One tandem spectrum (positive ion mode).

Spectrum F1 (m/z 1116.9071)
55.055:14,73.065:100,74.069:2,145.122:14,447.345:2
Small ions: 73.065 C4H9O+, 55.055 C4H7+. Retention 371 s.

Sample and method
Species: Homo sapiens
Instrument: Q Exactive
Extract: ethanol-water (9:1)
Clinical group: healthy
Material: arm skin
Method: C18 positive ESI, Q Exactive
Dataset: Amerindians UrbanizationGradient
Repository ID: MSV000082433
